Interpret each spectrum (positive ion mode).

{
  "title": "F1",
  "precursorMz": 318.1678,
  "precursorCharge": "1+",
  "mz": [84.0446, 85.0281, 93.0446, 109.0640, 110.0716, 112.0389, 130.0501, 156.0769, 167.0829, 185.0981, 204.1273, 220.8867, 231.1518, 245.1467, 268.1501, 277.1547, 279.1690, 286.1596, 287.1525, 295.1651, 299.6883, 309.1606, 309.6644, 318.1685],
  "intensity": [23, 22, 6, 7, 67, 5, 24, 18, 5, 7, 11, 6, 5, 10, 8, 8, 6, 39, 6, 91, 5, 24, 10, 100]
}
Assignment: Low-mass fragments fit 156.0769 C6H10N3O2+, 130.0501 C5H8NO3+, 112.0389 C5H6NO2+, 110.0716 C5H8N3+, 93.0446 C5H5N2+, 85.0281 C4H5O2+, 84.0446 C4H6NO+. Elutes at 5.3 min. Collision energy 32.

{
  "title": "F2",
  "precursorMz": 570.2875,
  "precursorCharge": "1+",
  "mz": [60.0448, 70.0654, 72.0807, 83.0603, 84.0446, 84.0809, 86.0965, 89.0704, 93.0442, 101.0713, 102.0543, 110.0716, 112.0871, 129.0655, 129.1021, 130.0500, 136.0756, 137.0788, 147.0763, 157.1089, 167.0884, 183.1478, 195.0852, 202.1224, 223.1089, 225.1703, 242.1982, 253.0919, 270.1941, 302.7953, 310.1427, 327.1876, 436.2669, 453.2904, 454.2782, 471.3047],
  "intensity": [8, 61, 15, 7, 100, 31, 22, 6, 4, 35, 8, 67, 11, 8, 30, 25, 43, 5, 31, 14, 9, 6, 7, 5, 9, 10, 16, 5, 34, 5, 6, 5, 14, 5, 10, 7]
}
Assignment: Low-mass fragments fit 157.1089 C6H13N4O+, 147.0763 C5H11N2O3+, 136.0756 C8H10NO+, 130.0500 C5H8NO3+, 129.1021 C6H13N2O+, 129.0655 C5H9N2O2+, 112.0871 C5H10N3+, 110.0716 C5H8N3+, 101.0713 C4H9N2O+, 86.0965 C5H12N+, 84.0809 C5H10N+, 84.0446 C4H6NO+, 83.0603 C4H7N2+, 72.0807 C4H10N+, 70.0654 C4H8N+, 60.0448 C2H6NO+. Elutes at 5.3 min. Collision energy 32.

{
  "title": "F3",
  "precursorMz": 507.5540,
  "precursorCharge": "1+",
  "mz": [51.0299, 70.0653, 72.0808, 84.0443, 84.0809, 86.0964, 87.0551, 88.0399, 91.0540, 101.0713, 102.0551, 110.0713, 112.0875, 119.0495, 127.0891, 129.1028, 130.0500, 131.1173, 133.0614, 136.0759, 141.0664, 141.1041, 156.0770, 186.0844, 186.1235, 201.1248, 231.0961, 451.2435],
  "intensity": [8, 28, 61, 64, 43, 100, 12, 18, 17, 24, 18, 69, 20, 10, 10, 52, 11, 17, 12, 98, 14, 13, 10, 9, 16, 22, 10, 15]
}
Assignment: Low-mass fragments fit 156.0770 C6H10N3O2+, 141.0664 C6H9N2O2+, 136.0759 C8H10NO+, 130.0500 C5H8NO3+, 129.1028 C6H13N2O+, 110.0713 C5H8N3+, 102.0551 C4H8NO2+, 101.0713 C4H9N2O+, 91.0540 C7H7+, 88.0399 C3H6NO2+, 87.0551 C3H7N2O+, 86.0964 C5H12N+, 84.0809 C5H10N+, 84.0443 C4H6NO+, 72.0808 C4H10N+, 70.0653 C4H8N+. The spectrum may be mixed. Elutes at 5.4 min. Collision energy 32.

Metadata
Source: Homo sapiens
Instrument: Thermo Q Exactive HF-X Orbitrap
This injection: clinical group: low semen quality; birth outcome: Live birth; material: seminal plasma; chromatography: Reversed phase; Acquity UPLC HSS T3 C18 (100 x 2.1mm, 1.8um); seminal quality: LSQ
Project: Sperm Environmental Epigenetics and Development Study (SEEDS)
